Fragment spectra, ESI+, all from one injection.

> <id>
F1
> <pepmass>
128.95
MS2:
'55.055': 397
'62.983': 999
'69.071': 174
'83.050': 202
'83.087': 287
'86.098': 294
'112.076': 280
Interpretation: Not annotated. RT = 34.7 min

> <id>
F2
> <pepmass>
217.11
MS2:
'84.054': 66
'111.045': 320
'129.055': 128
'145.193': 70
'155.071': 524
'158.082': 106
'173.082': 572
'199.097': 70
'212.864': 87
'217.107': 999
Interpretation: Unassigned. RT = 35.0 min

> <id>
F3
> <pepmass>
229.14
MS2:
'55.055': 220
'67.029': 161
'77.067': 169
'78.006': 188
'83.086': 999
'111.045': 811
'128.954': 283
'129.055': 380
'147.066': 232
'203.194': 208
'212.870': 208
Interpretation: Not annotated. RT = 35.0 min

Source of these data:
Source: Rhodospirillales_bacterium
Instrument: Q Exactive
Preparation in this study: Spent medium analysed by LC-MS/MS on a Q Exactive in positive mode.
Material: spent medium
Strain: URHD0017
Treatment: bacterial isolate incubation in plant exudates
Method: Q Exactive, positive mode, LC-MS/MS
Dataset: Avena isolates exudates uptake
